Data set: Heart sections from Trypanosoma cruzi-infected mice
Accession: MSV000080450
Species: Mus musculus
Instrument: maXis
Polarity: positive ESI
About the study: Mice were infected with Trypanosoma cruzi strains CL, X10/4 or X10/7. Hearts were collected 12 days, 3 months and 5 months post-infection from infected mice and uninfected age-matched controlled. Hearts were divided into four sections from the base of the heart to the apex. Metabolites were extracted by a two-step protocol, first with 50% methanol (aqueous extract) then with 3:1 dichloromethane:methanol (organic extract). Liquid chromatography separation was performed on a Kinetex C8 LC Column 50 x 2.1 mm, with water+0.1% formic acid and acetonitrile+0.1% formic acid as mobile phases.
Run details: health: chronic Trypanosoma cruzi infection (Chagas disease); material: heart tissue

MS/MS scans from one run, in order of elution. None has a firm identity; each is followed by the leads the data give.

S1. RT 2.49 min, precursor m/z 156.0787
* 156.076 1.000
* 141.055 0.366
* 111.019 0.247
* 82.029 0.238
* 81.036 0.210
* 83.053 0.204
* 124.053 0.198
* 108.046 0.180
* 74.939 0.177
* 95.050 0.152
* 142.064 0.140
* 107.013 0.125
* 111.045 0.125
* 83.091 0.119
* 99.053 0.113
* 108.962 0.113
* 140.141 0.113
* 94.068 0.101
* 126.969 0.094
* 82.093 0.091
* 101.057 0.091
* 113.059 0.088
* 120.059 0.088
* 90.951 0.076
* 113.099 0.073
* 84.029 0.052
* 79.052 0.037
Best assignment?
Mass differences fit CH4O to 124.053. Low-mass fragments fit 111.045 C6H7O2+, 108.046 C6H6NO+, 82.029 C4H4NO+. Candidate ion formulas, none certain: C4H15NO3P+ 0.19.

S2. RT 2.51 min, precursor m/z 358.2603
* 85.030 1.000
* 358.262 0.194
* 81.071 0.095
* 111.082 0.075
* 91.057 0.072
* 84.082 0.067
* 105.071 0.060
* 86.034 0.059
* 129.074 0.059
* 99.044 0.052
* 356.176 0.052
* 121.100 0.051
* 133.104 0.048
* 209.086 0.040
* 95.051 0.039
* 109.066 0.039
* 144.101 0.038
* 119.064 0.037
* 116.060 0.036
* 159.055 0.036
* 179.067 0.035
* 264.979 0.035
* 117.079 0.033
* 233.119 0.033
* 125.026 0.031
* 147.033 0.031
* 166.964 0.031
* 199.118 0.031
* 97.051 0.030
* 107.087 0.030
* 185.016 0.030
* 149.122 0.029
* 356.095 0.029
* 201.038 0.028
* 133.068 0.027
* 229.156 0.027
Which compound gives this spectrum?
Composition C19H36NO5+; not identified further. A better scan would help confirm this. Some main peaks are unassigned, so the spectrum may be mixed.

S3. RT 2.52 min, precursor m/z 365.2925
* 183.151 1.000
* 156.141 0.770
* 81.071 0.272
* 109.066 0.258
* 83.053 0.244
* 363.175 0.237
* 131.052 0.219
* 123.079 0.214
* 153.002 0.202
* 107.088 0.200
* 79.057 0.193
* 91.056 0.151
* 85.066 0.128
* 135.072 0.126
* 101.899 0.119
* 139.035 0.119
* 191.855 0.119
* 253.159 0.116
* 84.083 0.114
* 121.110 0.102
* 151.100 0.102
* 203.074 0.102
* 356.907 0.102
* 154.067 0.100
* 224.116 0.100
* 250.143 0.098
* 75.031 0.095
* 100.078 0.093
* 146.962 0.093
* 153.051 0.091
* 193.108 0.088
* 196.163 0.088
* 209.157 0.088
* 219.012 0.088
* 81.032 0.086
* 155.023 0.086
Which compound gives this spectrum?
Composition C20H37N4O2+; not identified further. A better scan would help confirm this. Some main peaks are unassigned, so the spectrum may be mixed.

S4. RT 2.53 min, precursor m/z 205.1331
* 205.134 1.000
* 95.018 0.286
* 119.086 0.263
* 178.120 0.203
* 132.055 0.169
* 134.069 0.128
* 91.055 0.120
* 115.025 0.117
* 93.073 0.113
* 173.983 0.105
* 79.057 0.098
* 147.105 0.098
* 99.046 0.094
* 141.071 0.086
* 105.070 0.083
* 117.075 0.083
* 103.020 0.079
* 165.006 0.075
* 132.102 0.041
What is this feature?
Tentative composition C12H17N2O+. A better scan would help confirm this.

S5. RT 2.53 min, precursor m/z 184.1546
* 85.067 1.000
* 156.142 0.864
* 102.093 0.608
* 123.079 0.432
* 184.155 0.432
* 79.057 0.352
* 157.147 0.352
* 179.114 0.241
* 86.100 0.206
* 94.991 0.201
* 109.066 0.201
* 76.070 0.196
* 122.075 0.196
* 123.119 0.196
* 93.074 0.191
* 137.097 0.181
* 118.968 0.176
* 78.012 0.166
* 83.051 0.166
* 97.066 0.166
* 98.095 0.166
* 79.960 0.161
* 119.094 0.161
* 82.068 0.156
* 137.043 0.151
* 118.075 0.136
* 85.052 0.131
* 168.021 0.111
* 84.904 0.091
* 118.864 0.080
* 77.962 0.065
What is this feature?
Unknown.

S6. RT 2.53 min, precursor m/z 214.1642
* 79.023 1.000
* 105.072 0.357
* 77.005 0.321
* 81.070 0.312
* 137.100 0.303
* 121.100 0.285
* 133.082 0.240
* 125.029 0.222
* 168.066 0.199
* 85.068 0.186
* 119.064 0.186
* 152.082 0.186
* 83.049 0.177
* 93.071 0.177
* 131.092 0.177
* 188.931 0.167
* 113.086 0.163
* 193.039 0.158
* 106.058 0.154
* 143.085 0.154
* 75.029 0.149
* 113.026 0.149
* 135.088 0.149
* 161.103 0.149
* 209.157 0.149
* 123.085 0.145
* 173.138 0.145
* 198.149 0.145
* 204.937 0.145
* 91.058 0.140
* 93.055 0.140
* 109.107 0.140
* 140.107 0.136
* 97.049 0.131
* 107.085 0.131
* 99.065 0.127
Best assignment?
Low-mass fragments fit 81.070 C6H9+.

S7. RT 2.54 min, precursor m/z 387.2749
* 85.029 1.000 "C4H5O2+"
* 205.131 0.834 "C10H18N2NaO+"
* 119.085 0.592 "C9H11+"
* 79.057 0.516
* 123.082 0.473 "C8H11O+"
* 107.088 0.458
* 109.070 0.423
* 178.121 0.396
* 145.101 0.362 "C11H13+"
* 105.070 0.350 "C8H9+"
* 139.072 0.312 "C6H12NaO2+"
* 172.994 0.312
* 131.088 0.285
* 81.072 0.277
* 107.048 0.273
* 159.121 0.269
* 92.058 0.265
* 111.047 0.258
* 124.083 0.258
* 83.052 0.254
* 385.279 0.254
* 87.037 0.238
* 145.038 0.219 "C6H6N2NaO+"
* 217.108 0.219
* 85.065 0.215 "C5H9O+"
* 97.065 0.215 "C6H9O+"
* 137.098 0.204
* 197.111 0.192
* 171.015 0.188
* 133.099 0.185
* 91.055 0.181 "C7H7+"
* 100.113 0.177 "C6H14N+"
* 163.084 0.177 "C7H12N2NaO+"
* 215.098 0.177
* 216.091 0.173
* 334.195 0.169
What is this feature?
Tentative composition C20H36N4NaO2+. A better scan would help confirm this. Estimated probability 0.81.

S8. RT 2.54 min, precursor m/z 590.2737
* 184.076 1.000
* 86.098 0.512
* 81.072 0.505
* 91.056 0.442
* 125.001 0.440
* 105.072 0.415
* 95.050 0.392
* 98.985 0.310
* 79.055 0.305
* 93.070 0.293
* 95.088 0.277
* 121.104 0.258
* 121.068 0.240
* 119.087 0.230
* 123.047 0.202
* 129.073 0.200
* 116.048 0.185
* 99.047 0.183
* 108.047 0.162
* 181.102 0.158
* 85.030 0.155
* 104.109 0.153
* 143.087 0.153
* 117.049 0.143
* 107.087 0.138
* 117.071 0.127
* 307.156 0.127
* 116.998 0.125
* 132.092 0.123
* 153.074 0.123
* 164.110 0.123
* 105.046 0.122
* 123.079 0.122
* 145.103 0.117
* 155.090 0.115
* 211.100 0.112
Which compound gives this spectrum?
Low-mass fragments fit 143.087 C11H11+, 119.087 C9H11+, 117.071 C9H9+, 95.050 C6H7O+, 93.070 C7H9+, 79.055 C6H7+.

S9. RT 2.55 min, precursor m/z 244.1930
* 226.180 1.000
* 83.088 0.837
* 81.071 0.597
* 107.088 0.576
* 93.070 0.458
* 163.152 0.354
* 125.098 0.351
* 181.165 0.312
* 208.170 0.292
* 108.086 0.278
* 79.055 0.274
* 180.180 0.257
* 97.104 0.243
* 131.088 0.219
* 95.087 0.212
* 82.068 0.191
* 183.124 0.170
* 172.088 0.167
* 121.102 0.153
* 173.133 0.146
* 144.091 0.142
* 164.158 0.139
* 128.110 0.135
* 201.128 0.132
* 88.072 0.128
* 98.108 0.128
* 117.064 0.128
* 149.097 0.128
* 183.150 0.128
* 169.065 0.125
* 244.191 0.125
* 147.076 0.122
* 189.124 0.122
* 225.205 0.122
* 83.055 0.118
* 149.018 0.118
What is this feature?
Tentative composition C13H26NO3+. Some main peaks are unassigned, so the spectrum may be mixed.

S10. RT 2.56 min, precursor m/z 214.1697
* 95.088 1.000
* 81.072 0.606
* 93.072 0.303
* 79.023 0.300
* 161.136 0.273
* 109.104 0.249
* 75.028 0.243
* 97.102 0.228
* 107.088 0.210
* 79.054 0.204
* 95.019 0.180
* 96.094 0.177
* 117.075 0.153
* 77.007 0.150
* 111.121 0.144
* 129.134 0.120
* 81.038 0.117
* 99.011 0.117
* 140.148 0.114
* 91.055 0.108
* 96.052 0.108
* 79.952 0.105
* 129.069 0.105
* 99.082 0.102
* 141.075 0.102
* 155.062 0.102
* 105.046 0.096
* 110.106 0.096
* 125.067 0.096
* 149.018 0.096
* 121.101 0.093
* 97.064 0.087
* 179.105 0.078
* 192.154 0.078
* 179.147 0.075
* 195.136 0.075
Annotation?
Unknown.

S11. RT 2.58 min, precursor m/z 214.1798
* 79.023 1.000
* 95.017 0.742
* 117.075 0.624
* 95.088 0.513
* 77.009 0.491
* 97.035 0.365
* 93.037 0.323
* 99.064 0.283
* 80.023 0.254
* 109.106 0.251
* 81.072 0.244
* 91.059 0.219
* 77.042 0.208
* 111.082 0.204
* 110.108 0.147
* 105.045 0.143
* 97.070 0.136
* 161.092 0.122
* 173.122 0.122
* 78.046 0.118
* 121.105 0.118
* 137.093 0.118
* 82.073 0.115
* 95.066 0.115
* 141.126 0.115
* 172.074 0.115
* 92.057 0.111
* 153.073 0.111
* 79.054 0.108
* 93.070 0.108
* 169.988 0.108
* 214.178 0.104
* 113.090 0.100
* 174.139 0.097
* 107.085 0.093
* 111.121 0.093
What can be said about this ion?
Tentative composition C12H24NO2+. Some main peaks are unassigned, so the spectrum may be mixed.

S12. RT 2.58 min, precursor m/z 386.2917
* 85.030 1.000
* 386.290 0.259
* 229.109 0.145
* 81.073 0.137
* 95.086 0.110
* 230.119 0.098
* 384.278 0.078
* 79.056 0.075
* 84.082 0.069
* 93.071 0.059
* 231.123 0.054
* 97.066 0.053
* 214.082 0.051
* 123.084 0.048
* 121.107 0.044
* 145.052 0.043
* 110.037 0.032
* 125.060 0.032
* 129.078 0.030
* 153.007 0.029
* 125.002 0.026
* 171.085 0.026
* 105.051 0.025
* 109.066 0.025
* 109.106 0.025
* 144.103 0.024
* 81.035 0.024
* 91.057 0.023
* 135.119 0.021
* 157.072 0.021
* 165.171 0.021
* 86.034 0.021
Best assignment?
Tentative composition C21H40NO5+. A better scan would help confirm this. Some main peaks are unassigned, so the spectrum may be mixed.

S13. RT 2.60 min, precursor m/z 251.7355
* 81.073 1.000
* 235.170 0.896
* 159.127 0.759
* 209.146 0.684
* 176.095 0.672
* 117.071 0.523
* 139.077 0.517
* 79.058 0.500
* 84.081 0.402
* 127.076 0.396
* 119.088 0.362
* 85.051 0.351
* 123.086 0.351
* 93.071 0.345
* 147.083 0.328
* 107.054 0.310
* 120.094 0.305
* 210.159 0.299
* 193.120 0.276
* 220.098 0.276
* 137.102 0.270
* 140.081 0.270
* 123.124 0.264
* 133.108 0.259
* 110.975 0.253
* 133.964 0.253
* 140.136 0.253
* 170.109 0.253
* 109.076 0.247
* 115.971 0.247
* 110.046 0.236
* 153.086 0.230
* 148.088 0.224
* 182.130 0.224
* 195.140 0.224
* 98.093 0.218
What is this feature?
No confident match or formula.

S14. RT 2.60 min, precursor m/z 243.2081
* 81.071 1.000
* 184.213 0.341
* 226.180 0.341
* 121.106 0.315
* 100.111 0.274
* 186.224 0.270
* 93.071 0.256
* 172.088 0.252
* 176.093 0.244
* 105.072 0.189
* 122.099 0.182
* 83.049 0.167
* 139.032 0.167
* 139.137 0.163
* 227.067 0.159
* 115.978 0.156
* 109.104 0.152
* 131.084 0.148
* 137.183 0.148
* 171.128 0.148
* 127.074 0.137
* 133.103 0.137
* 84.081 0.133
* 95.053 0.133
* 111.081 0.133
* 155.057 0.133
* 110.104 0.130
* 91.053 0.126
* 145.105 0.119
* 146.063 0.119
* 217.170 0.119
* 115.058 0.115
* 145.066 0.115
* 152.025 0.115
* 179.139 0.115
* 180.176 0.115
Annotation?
Low-mass fragments fit 93.071 C7H9+, 84.081 C5H10N+, 81.071 C6H9+.

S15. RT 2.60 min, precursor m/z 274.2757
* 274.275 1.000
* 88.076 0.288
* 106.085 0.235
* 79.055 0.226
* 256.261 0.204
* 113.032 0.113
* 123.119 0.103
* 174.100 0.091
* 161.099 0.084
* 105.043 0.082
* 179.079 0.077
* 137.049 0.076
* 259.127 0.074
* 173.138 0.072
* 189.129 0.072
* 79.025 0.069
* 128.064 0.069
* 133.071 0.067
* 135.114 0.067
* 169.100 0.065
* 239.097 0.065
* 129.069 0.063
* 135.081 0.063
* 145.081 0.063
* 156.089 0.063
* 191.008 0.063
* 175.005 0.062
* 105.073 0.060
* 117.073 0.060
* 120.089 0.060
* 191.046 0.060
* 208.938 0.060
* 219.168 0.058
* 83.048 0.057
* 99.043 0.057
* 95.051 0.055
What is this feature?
Tentative composition C16H36NO2+.

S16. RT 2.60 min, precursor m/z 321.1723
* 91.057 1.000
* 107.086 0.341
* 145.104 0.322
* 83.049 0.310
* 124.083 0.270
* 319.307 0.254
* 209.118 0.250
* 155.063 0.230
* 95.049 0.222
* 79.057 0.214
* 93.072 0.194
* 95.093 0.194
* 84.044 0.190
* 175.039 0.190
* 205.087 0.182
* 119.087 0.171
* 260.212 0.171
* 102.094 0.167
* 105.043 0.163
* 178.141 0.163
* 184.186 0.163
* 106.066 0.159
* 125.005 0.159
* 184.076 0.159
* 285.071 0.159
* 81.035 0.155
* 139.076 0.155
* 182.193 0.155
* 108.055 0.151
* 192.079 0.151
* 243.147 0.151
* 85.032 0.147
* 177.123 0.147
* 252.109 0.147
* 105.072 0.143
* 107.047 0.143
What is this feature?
Low-mass fragments fit 107.086 C8H11+, 106.066 C7H8N+, 84.044 C4H6NO+. Possible markers: 84.044 (glutamate or glutamine fragment).
